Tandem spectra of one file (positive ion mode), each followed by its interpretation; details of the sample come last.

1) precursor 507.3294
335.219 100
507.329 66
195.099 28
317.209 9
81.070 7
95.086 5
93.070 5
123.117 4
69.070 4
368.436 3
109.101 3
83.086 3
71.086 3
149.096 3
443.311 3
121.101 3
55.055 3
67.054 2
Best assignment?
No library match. Formula candidates: C27H48NaO7+ (score 0.14, explains 89%). Fragments with one fitting formula: 95.086 C7H11+, 93.070 C7H9+, 81.070 C6H9+. Eluted at 5.9 min.

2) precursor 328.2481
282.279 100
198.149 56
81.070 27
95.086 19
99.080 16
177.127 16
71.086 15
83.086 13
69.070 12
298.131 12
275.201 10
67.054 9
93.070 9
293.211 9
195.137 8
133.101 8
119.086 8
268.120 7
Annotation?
Best ion formula, uncertain: C18H34NO4+. (p = 0.84). Eluted at 6.2 min.
Annotated peaks: 67.054 C5H7+; 69.070 C5H9+; 71.086 C5H11+; 81.070 C6H9+; 83.086 C6H11+; 93.070 C7H9+; 95.086 C7H11+; 99.080 C6H11O+; 119.086 C9H11+; 177.127 C12H17O+; 195.137 C12H19O2+; 198.149 C11H20NO2+; 275.201 C18H27O2+ loss of 2 H2O + NH3; 293.211 C18H29O3+ loss of H2O + NH3

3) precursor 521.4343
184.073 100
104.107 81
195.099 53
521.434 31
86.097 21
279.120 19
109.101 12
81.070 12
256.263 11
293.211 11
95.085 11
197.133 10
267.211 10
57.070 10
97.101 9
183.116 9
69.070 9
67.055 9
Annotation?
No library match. No confident formula. Fragments with one fitting formula: 109.101 C8H13+, 104.107 C5H14NO+, 97.101 C7H13+, 95.085 C7H11+, 86.097 C5H12N+, 81.070 C6H9+, 69.070 C5H9+, 67.055 C5H7+. Eluted at 6.4 min.

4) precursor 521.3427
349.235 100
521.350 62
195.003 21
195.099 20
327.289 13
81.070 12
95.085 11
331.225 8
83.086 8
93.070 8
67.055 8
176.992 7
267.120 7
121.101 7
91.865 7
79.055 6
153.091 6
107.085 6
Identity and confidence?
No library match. No confident formula. Fragments with one fitting formula: 107.085 C8H11+, 95.085 C7H11+, 93.070 C7H9+, 83.086 C6H11+, 81.070 C6H9+, 79.055 C6H7+, 67.055 C5H7+. Eluted at 6.7 min.

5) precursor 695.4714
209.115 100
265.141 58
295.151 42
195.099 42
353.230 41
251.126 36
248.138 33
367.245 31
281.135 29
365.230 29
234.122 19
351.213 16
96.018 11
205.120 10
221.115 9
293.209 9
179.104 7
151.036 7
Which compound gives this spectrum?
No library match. Formula candidates: C37H68NaO10+ (score 0.12, explains 97%). Eluted at 6.7 min.

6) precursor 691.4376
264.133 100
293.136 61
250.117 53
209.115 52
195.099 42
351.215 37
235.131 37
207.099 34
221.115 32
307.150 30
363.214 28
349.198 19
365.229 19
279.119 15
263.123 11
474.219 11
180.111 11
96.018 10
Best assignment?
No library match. No confident formula. Eluted at 7.1 min.

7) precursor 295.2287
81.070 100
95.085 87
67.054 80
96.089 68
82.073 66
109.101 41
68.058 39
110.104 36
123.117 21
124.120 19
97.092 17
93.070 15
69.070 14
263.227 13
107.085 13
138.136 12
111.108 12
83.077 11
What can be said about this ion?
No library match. No confident formula. Fragments with one fitting formula: 95.085 C7H11+, 93.070 C7H9+, 81.070 C6H9+, 69.070 C5H9+, 67.054 C5H7+. Eluted at 7.3 min.

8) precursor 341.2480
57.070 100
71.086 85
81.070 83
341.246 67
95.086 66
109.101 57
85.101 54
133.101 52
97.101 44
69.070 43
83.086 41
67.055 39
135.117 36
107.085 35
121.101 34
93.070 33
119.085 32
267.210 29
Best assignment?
Best ion formula, uncertain: C23H33O2+. (p = 0.57). Eluted at 7.4 min.
Annotated peaks: 57.070 C4H9+; 67.055 C5H7+; 69.070 C5H9+; 71.086 C5H11+; 81.070 C6H9+; 83.086 C6H11+; 85.101 C6H13+; 93.070 C7H9+; 95.086 C7H11+; 97.101 C7H13+; 107.085 C8H11+; 109.101 C8H13+; 119.085 C9H11+; 267.210 C20H27+ loss of C3H6O2; 341.246 precursor

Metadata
Source given for the study: environmental samples
MS platform: Q Exactive
Preparation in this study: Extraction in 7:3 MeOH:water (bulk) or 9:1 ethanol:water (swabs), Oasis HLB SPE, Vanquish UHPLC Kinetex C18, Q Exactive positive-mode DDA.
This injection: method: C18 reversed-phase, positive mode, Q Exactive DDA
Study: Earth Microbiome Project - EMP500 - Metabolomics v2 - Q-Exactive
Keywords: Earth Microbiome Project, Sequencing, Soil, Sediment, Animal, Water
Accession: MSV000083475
